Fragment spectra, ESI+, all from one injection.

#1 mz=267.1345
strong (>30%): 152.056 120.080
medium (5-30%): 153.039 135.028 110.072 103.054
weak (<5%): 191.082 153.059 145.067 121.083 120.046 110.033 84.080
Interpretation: By mass alone: 120.080 C8H10N+, 103.054 C8H7+. Commonly read as 120.080 (phenylalanine immonium), though other structures fit. Eluted at 1.5 min.

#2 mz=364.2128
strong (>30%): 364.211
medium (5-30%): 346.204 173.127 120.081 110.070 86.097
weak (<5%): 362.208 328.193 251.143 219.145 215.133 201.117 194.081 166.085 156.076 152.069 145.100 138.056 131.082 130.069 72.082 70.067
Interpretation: By mass alone: 156.076 C6H10N3O2+, 145.100 C11H13+, 120.081 C8H10N+, 110.070 C5H8N3+, 86.097 C5H12N+. Commonly read as 120.081 (phenylalanine immonium), 110.070 (histidine immonium), 86.097 (leucine or isoleucine immonium), though other structures fit. Eluted at 4.0 min.

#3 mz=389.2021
strong (>30%): 371.191 [C16H27N4O6+] 258.110 243.134 [C11H19N2O4+] 240.095 213.086 [C9H13N2O4+] 212.102 [C9H14N3O3+] 197.128 [C10H17N2O2+] 195.075 [C9H11N2O3+] 167.080 [C8H11N2O2+] 132.102 [C6H14NO2+] 129.065 [C5H9N2O2+] 102.054 [C4H8NO2+] 86.097 84.045 [C4H6NO+]
medium (5-30%): 242.149 [C11H20N3O3+] 241.081 [C10H13N2O5+] 230.115 [C14H16NO2+] 215.138 [C10H19N2O3+] 147.077 [C5H11N2O3+] 136.075 [C8H10NO+] 129.102 [C6H13N2O+] 70.066 [C4H8N+]
Interpretation: Tentatively Glu-Gln-Leu, CC(C)CC(NC(=O)C(CCC(N)=O)NC(=O)C(N)CCC(=O)O)C(=O)O or a related isomer (C16H28N4O7, [M+H]+). Eluted at 3.2 min.
Ranked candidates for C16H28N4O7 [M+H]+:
  Glu-Gln-Leu, CC(C)CC(NC(=O)C(CCC(N)=O)NC(=O)C(N)CCC(=O)O)C(=O)O, p=0.19
  Gln-Glu-Ile, CCC(C)C(NC(=O)C(CCC(=O)O)NC(=O)C(N)CCC(N)=O)C(=O)O, p=0.06
  Gln-Glu-Leu, CC(C)CC(NC(=O)C(CCC(=O)O)NC(=O)C(N)CCC(N)=O)C(=O)O, p=0.05
  Glu-Gln-Ile, CCC(C)C(NC(=O)C(CCC(N)=O)NC(=O)C(N)CCC(=O)O)C(=O)O, p=0.04
  other, p=0.66

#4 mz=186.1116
strong (>30%): 83.086 [C6H11+]
medium (5-30%): 130.065 109.065 [C7H9O+] 81.071 79.054 [C6H7+]
weak (<5%): 167.061 140.045 114.128 93.069 84.090
Interpretation: Ion formula probably C9H16NO3+. This spectrum alone may not be enough to confirm it. Eluted at 3.8 min.

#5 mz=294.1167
strong (>30%): 144.064 [C6H10NO3+] 138.054 [C7H8NO2+]
medium (5-30%): 258.133 202.074 186.074 160.030 152.052 139.056 126.055 [C6H8NO2+] 120.080 [C8H10N+] 98.062 86.096 [C5H12N+] 84.076 84.045 [C4H6NO+]
Interpretation: Likely N-Acetylmuramic Acid, CC(=O)NC1C(O)OC(CO)C(O)C1OC(C)C(=O)O or a close isomer (C11H19NO8, [M+H]+). Likely class: Organooxygen compounds. Eluted at 0.9 min.
Ranked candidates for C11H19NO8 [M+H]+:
  N-Acetylmuramic Acid, CC(=O)NC1C(O)OC(CO)C(O)C1OC(C)C(=O)O, p=0.61
  other, p=0.39

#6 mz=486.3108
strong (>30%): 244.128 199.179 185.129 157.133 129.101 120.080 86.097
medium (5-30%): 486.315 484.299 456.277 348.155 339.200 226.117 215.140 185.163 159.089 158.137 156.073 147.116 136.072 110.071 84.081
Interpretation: By mass alone: 157.133 C8H17N2O+, 147.116 C11H15+, 120.080 C8H10N+, 86.097 C5H12N+, 84.081 C5H10N+. Commonly read as 120.080 (phenylalanine immonium), 86.097 (leucine or isoleucine immonium), 84.081 (lysine or pipecolate immonium), though other structures fit. Eluted at 4.2 min.

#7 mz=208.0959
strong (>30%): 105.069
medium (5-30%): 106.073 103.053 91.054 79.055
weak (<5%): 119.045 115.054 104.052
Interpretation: Formula candidates: C11H14NO3+ (score 0.78, explains 67%). Top candidate: [M+H]+ of C11H13NO3. Assuming C11H14NO3+: main product ions: 105.069 C8H9+, 103.053 C8H7+, 91.054 C7H7+, 79.055 C6H7+. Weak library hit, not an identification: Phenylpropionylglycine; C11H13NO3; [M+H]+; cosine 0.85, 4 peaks. Eluted at 4.0 min.

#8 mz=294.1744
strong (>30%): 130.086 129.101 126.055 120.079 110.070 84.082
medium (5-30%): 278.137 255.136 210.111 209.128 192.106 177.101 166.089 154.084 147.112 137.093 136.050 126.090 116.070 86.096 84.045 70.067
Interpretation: By mass alone: 130.086 C6H12NO2+, 86.096 C5H12N+. Eluted at 3.1 min.

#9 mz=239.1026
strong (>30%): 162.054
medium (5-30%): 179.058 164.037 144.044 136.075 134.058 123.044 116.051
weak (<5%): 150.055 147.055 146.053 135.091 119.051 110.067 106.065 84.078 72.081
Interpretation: By mass alone: 123.044 C7H7O2+. Formula candidates: C11H15N2O4+ (score 0.44, explains 62%). Eluted at 1.0 min.

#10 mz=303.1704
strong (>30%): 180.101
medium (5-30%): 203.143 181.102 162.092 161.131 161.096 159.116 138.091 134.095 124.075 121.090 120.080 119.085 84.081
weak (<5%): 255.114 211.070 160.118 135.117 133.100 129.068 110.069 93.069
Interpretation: By mass alone: 161.131 C12H17+, 159.116 C12H15+, 120.080 C8H10N+, 119.085 C9H11+, 84.081 C5H10N+. Formula candidates: C17H23N2O3+ (score 0.16, explains 71%). Eluted at 4.1 min.

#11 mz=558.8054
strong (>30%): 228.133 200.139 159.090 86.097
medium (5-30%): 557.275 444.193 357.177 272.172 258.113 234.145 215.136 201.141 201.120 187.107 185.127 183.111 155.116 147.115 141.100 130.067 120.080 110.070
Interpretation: By mass alone: 159.090 C10H11N2+, 120.080 C8H10N+, 110.070 C5H8N3+, 86.097 C5H12N+. Commonly read as 159.090 (tryptophan immonium), 120.080 (phenylalanine immonium), 86.097 (leucine or isoleucine immonium), though other structures fit. Eluted at 4.5 min.

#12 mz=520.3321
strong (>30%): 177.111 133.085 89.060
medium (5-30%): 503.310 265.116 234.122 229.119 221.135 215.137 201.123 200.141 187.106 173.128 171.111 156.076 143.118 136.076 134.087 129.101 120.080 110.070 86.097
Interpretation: By mass alone: 156.076 C6H10N3O2+, 143.118 C7H15N2O+, 120.080 C8H10N+, 110.070 C5H8N3+, 89.060 C4H9O2+, 86.097 C5H12N+. Commonly read as 120.080 (phenylalanine immonium), 89.060 (polyethylene glycol unit), 86.097 (leucine or isoleucine immonium), though other structures fit. Eluted at 3.9 min.

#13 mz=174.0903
strong (>30%): 174.090 [C11H12NO+ (precursor)]
medium (5-30%): 159.067 [C10H9NO+•] 148.038 146.094 145.050 131.071 [C9H9N+•] 130.065 [C9H8N+] 128.106 72.044 [C3H6NO+]
weak (<5%): 162.054 158.059 [C10H8NO+] 146.060 [C9H8NO+] 145.086 133.051 [C8H7NO+•] 129.070 [C10H9+] 128.049 [C9H6N+] 128.026 109.968 103.055 98.060 [C5H8NO+] 93.071 77.040
Interpretation: C11H12NO+; most likely C11H11NO as [M+H]+. No structure assigned. Eluted at 3.4 min.

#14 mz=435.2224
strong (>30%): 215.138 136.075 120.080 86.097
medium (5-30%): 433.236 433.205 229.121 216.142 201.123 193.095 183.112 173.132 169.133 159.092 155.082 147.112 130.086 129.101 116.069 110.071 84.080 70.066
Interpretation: By mass alone: 173.132 C13H17+, 136.075 C8H10NO+, 130.086 C6H12NO2+, 120.080 C8H10N+, 110.071 C5H8N3+, 84.080 C5H10N+, 70.066 C4H8N+. Commonly read as 136.075 (tyrosine immonium), 120.080 (phenylalanine immonium), 110.071 (histidine immonium), though other structures fit. Eluted at 3.6 min.

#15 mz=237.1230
strong (>30%): 120.080 [C8H10N+]
medium (5-30%): 219.113 217.096 192.100 190.085 [C11H12NO2+] 176.106 [C11H14NO+] 175.120 166.086 [C9H12NO2+] 150.055 [C8H8NO2+] 148.111 [C10H14N+] 147.105 146.055 130.068 129.100 121.083 116.070 [C5H10NO2+] 110.070 107.048 [C7H7O+] 103.055 [C8H7+] 86.096 [C5H12N+] 84.081 [C5H10N+] 70.065 [C4H8N+]
Interpretation: C12H17N2O3+; most likely C12H16N2O3 as [M+H]+. No structure assigned. Likely class: Carboxylic acids and derivatives. Eluted at 3.1 min.
Ranked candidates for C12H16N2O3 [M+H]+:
  beta-Ala-Phe, NCCC(=O)NC(Cc1ccccc1)C(=O)O, p=0.20
  Ala-phe, CC(N)C(=O)NC(Cc1ccccc1)C(=O)O, p=0.07
  other, p=0.73

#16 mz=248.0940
strong (>30%): 107.049 [C7H7O+]
medium (5-30%): 231.068 [C10H15O4S+] 204.100 171.062 158.058 156.079 153.054 [C8H9O3+] 150.054 [C8H8NO2+] 135.044 [C8H7O2+] 125.061 120.079 111.043 [C6H7O2+] 110.071 108.051 95.049 [C6H7O+] 86.096 84.081 83.049 [C5H7O+] 79.055 70.066
weak (<5%): 130.065 105.044
Interpretation: Ion formula probably C10H18NO4S+. Eluted at 3.2 min.

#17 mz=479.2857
strong (>30%): 261.160 233.163 [C14H21N2O+] 120.080 [C8H10N+] 86.097 [C5H12N+]
medium (5-30%): 262.162 262.118 [C13H16N3O3+] 253.130 [C13H19NO4+•] 235.120 [C13H17NO3+•] 234.167 234.122 [C12H16N3O2+] 219.134 [C9H19N2O4+] 217.097 [C12H13N2O2+] 216.095 201.123 [C9H17N2O3+] 175.081 156.076 [C6H10N3O2+] 136.074 [C6H8N4+•] 129.102 [C6H13N2O+] 121.082 110.069 84.081 [C5H10N+] 70.067
Interpretation: Ion formula probably C24H39N4O6+. Eluted at 4.0 min.

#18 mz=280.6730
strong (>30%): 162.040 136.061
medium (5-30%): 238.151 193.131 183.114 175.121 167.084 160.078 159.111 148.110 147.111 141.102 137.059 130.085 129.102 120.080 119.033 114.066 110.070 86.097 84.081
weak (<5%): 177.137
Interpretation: Unassigned. Eluted at 3.3 min.

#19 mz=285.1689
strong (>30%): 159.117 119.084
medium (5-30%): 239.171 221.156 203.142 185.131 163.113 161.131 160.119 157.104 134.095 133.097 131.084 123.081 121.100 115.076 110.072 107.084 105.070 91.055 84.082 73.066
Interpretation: By mass alone: 159.117 C12H15+, 134.095 C9H12N+, 121.100 C9H13+, 119.084 C9H11+, 107.084 C8H11+, 105.070 C8H9+. Eluted at 4.1 min.

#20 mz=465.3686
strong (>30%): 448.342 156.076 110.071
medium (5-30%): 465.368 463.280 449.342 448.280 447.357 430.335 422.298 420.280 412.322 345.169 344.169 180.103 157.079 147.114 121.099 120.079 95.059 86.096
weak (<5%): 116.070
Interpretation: Ion formula probably C27H49N2O4+. Some main peaks are unassigned, so the spectrum may be mixed. Eluted at 4.6 min.

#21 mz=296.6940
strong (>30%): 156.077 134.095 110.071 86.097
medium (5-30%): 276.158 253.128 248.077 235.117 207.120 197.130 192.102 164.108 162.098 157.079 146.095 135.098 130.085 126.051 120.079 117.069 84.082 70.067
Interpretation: Unassigned. Eluted at 3.9 min.

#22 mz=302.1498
strong (>30%): 159.091 [C10H11N2+] 132.080 [C9H10N+]
medium (5-30%): 170.058 160.095 160.076 [C10H10NO+] 144.078 143.117 [C7H15N2O+] 142.063 130.064 [C9H8N+] 129.102 [C6H13N2O+] 120.080 [C8H10N+] 116.071 [C5H10NO2+] 114.054 [C5H8NO2+] 110.070 [C5H8N3+] 86.097 84.080 [C5H10N+] 70.066
weak (<5%): 285.125 156.081 [C11H10N+] 133.080 131.070 130.084
Interpretation: Likely trp-pro, NC(Cc1c[nH]c2ccccc12)C(=O)N1CCCC1C(=O)O or a close isomer (C16H19N3O3, [M+H]+). Likely class: Carboxylic acids and derivatives. Eluted at 3.7 min.
Ranked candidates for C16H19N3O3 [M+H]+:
  trp-pro, NC(Cc1c[nH]c2ccccc12)C(=O)N1CCCC1C(=O)O, p=0.81
  other, p=0.19

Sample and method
Organism: Mus musculus
Mass spectrometer: maXis
Study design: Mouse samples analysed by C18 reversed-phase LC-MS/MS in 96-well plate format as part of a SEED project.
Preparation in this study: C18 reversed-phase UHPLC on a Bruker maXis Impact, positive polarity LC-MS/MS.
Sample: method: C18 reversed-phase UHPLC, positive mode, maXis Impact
Dataset: SEED - select analysis files
